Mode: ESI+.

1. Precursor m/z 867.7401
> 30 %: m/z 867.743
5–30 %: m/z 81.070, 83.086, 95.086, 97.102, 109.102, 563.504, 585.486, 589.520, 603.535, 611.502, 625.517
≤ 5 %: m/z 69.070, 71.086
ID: Ion formula probably C54H100NaO6+. It comes off at 21.0 min. CE 27.5.
Assigned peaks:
867.743 = C54H100NaO6+ (precursor)
603.535 = C37H72NaO4+
585.486 = C36H66NaO4+
109.102 = C8H13+
97.102 = C7H13+
95.086 = C7H11+
83.086 = C6H11+
81.070 = C6H9+
71.086 = C5H11+
69.070 = C5H9+

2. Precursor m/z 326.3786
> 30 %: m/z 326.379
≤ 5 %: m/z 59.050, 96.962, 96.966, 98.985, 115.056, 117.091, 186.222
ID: Ion formula probably C22H48N+. It comes off at 20.6 min. CE 27.5.

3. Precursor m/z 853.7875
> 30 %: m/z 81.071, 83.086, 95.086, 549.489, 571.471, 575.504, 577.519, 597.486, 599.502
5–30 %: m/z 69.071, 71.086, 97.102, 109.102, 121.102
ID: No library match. No confident formula. Low-mass fragments fit 109.102 C8H13+, 97.102 C7H13+, 95.086 C7H11+, 83.086 C6H11+, 81.071 C6H9+, 71.086 C5H11+, 69.071 C5H9+. The spectrum may be mixed. It comes off at 20.6 min. CE 27.5.

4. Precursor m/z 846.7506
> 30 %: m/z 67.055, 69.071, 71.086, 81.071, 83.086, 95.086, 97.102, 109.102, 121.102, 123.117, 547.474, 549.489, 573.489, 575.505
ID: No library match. No confident formula. Low-mass fragments fit 109.102 C8H13+, 97.102 C7H13+, 95.086 C7H11+, 83.086 C6H11+, 81.071 C6H9+, 71.086 C5H11+, 69.071 C5H9+, 67.055 C5H7+. It comes off at 20.7 min. CE 27.5.

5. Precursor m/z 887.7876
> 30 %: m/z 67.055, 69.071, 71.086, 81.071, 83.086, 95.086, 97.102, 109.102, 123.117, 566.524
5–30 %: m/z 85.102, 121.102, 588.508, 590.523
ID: Ion formula probably C56H104NO6+. It comes off at 20.8 min. CE 27.5.

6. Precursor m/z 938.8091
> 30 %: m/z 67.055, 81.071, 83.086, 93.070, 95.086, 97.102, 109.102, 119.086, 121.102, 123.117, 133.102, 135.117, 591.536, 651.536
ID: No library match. No confident formula. Low-mass fragments fit 133.102 C10H13+, 119.086 C9H11+, 109.102 C8H13+, 97.102 C7H13+, 95.086 C7H11+, 93.070 C7H9+, 83.086 C6H11+, 81.071 C6H9+, 67.055 C5H7+. It comes off at 20.7 min. CE 27.5.

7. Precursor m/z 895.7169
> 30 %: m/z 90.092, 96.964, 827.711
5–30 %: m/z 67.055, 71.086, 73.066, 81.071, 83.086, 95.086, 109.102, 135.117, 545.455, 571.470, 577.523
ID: Ion formula probably C55H100KO6+. This ion alone may not settle the call. It comes off at 20.6 min. CE 27.5.

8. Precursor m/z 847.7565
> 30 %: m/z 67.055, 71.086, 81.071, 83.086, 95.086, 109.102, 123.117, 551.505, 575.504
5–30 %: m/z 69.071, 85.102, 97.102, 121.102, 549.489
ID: Ion formula probably C53H100NO6+. It comes off at 20.8 min. CE 27.5.

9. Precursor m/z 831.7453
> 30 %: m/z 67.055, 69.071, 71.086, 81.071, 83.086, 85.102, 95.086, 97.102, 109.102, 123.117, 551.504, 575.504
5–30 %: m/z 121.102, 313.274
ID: Ion formula probably C53H99O6+. It comes off at 20.9 min. CE 27.5.
Assigned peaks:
575.504 = C37H67O4+
551.504 = C35H67O4+
109.102 = C8H13+
97.102 = C7H13+
95.086 = C7H11+
85.102 = C6H13+
83.086 = C6H11+
81.071 = C6H9+
71.086 = C5H11+
69.071 = C5H9+
67.055 = C5H7+

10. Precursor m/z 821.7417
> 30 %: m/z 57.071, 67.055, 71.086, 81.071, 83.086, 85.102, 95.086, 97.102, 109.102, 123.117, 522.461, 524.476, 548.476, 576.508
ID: Ion formula probably C51H98NO6+. It comes off at 20.5 min. CE 27.5.

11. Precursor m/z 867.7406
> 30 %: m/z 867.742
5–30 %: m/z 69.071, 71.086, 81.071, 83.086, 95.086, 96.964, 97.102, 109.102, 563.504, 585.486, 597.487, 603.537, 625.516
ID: Ion formula probably C54H100NaO6+. It comes off at 20.8 min. CE 27.5.
Assigned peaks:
867.742 = C54H100NaO6+ (precursor)
597.487 = C37H66NaO4+
585.486 = C36H66NaO4+
563.504 = C34H68NaO4+
109.102 = C8H13+
97.102 = C7H13+
95.086 = C7H11+
83.086 = C6H11+
81.071 = C6H9+
71.086 = C5H11+
69.071 = C5H9+

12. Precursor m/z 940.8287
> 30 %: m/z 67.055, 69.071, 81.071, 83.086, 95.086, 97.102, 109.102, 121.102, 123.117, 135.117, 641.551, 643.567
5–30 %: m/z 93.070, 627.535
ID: Ion formula probably C60H108NO6+. It comes off at 21.0 min. CE 27.5.

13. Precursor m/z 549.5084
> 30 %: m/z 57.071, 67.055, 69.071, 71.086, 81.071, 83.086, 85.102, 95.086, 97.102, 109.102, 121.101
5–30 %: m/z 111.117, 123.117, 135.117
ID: [M+NH4]+ of C35H62O3; a weak lead is Irganox 1076, CCCCCCCCCCCCCCCCCCOC(=O)CCc1cc(C(C)(C)C)c(O)c(C(C)(C)C)c1 or something close to it. The selected precursor is its M+1 isotope peak. Confidence 0.54. The spectrum may be mixed. It comes off at 20.7 min. CE 27.5.

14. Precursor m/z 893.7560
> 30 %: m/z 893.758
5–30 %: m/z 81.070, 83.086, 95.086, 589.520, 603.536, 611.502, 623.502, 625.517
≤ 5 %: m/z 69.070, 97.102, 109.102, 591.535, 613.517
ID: C56H102NaO6+; most likely C56H102O6 as [M+Na]+. No structure assigned. Class: Glycerolipids. Confidence 0.80. It comes off at 21.0 min. CE 27.5.
Assigned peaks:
893.758 = C56H102NaO6+ (precursor)
623.502 = C39H68NaO4+
611.502 = C38H68NaO4+
591.535 = C36H72NaO4+
109.102 = C8H13+
97.102 = C7H13+
95.086 = C7H11+
83.086 = C6H11+
81.070 = C6H9+
69.070 = C5H9+

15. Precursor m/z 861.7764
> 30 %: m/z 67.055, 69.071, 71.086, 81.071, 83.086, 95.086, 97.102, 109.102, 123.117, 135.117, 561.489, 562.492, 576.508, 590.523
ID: Ion formula probably C54H102NO6+. It comes off at 20.8 min. CE 27.5.

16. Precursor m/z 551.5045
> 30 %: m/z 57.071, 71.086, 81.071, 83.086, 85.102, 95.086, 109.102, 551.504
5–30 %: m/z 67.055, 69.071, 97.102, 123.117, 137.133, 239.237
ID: Ion formula probably C35H67O4+. It comes off at 21.0 min. CE 27.5.
Assigned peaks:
551.504 = C35H67O4+ (precursor)
239.237 = C16H31O+
137.133 = C10H17+
109.102 = C8H13+
97.102 = C7H13+
95.086 = C7H11+
85.102 = C6H13+
83.086 = C6H11+
81.071 = C6H9+
71.086 = C5H11+
69.071 = C5H9+
67.055 = C5H7+
57.071 = C4H9+

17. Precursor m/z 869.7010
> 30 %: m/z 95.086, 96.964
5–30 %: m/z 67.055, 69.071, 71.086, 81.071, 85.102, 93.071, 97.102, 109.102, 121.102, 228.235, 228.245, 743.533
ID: Ion formula C53H98KO6+; adduct and structure open. Class: Glycerolipids. This ion alone may not settle the call. Confidence 0.95. It comes off at 20.6 min. CE 27.5.
Assigned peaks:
109.102 = C8H13+
97.102 = C7H13+
95.086 = C7H11+
93.071 = C7H9+
85.102 = C6H13+
81.071 = C6H9+
71.086 = C5H11+
69.071 = C5H9+
67.055 = C5H7+

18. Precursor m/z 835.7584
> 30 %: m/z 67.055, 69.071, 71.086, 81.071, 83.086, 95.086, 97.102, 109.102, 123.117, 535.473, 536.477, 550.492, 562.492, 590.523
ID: Ion formula C52H100NO6+; adduct and structure open. Class: Glycerolipids. The selected precursor is its M+1 isotope peak. Confidence 0.98. It comes off at 20.9 min. CE 27.5.

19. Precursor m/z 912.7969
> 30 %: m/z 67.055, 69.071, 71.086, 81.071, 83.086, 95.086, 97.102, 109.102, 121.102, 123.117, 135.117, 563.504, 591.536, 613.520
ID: Ion formula probably C56H107NNaO6+. This ion alone may not settle the call. Confidence 0.86. It comes off at 20.5 min. CE 27.5.
Assigned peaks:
613.520 = C38H70NaO4+
109.102 = C8H13+
97.102 = C7H13+
95.086 = C7H11+
83.086 = C6H11+
81.071 = C6H9+
71.086 = C5H11+
69.071 = C5H9+
67.055 = C5H7+

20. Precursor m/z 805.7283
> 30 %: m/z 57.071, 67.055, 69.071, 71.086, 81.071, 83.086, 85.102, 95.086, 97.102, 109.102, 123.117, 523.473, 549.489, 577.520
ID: Ion formula probably C51H97O6+. It comes off at 20.7 min. CE 27.5.
Assigned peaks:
577.520 = C37H69O4+
549.489 = C35H65O4+
523.473 = C33H63O4+
109.102 = C8H13+
97.102 = C7H13+
95.086 = C7H11+
85.102 = C6H13+
83.086 = C6H11+
81.071 = C6H9+
71.086 = C5H11+
69.071 = C5H9+
67.055 = C5H7+
57.071 = C4H9+

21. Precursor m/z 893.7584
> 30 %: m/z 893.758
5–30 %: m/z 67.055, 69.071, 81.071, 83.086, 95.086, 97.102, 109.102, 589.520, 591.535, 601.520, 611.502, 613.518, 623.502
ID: C56H102NaO6+; most likely C56H102O6 as [M+Na]+. No structure assigned. Class: Glycerolipids. Confidence 0.80. It comes off at 20.8 min. CE 27.5.
Assigned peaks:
893.758 = C56H102NaO6+ (precursor)
623.502 = C39H68NaO4+
613.518 = C38H70NaO4+
611.502 = C38H68NaO4+
591.535 = C36H72NaO4+
109.102 = C8H13+
97.102 = C7H13+
95.086 = C7H11+
83.086 = C6H11+
81.071 = C6H9+
69.071 = C5H9+
67.055 = C5H7+

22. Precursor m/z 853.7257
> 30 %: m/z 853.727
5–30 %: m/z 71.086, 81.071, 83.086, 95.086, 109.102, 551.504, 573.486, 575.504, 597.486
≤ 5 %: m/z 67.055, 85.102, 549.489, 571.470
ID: Ion formula probably C53H98NaO6+. It comes off at 20.8 min. CE 27.5.
Assigned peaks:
853.727 = C53H98NaO6+ (precursor)
597.486 = C37H66NaO4+
573.486 = C35H66NaO4+
571.470 = C35H64NaO4+
109.102 = C8H13+
95.086 = C7H11+
85.102 = C6H13+
83.086 = C6H11+
81.071 = C6H9+
71.086 = C5H11+
67.055 = C5H7+

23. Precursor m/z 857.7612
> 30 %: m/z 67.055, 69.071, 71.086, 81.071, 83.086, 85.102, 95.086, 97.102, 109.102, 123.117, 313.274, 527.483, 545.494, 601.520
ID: C55H101O6+; most likely C55H100O6 as [M+H]+. No structure assigned. Confidence 0.83. It comes off at 20.8 min. CE 27.5.
Assigned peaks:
601.520 = C39H69O4+
545.494 = C36H65O3+
527.483 = C36H63O2+
109.102 = C8H13+
97.102 = C7H13+
95.086 = C7H11+
85.102 = C6H13+
83.086 = C6H11+
81.071 = C6H9+
71.086 = C5H11+
69.071 = C5H9+
67.055 = C5H7+

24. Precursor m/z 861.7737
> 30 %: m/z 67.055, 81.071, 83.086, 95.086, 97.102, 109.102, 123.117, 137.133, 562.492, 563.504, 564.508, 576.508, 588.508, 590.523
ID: Ion formula probably C54H102NO6+. It comes off at 21.0 min. CE 27.5.

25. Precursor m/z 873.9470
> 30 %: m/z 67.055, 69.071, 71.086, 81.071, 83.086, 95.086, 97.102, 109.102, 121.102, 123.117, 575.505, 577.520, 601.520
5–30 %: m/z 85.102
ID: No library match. No confident formula. Low-mass fragments fit 109.102 C8H13+, 97.102 C7H13+, 95.086 C7H11+, 85.102 C6H13+, 83.086 C6H11+, 81.071 C6H9+, 71.086 C5H11+, 69.071 C5H9+, 67.055 C5H7+. The spectrum may be mixed. It comes off at 20.6 min. CE 27.5.

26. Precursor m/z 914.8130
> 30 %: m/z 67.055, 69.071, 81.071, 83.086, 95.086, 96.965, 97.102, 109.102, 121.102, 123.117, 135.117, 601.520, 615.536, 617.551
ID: Ion formula probably C58H106NO6+. It comes off at 20.7 min. CE 27.5.

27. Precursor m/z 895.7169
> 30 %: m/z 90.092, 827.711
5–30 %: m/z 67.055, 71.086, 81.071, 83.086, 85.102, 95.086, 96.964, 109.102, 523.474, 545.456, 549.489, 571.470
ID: Ion formula probably C55H100KO6+. This ion alone may not settle the call. It comes off at 20.8 min. CE 27.5.

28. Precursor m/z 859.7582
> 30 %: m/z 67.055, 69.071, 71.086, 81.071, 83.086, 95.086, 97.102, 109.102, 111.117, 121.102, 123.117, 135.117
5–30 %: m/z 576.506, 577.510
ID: Ion formula probably C54H100NO6+. The selected precursor is its M+1 isotope peak. Confidence 0.90. It comes off at 20.5 min. CE 27.5.

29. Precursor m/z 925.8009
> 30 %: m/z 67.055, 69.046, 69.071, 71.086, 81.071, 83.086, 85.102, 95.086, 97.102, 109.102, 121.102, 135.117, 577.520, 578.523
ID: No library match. No confident formula. Low-mass fragments fit 109.102 C8H13+, 97.102 C7H13+, 95.086 C7H11+, 85.102 C6H13+, 83.086 C6H11+, 81.071 C6H9+, 71.086 C5H11+, 69.071 C5H9+, 69.046 C3H5N2+, 67.055 C5H7+. It comes off at 21.0 min. CE 27.5.

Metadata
Organism or sample type: Homo sapiens
Acquired on: Thermo Q Exactive Orbitrap
Study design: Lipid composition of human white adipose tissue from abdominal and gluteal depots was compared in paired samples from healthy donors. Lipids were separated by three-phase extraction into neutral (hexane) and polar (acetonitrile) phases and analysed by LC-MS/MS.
This injection: material: adipose tissue; extract: hexane phase (neutral lipids); clinical group: healthy; sample source: Abdominal WAT; extraction phase: HEX
Title: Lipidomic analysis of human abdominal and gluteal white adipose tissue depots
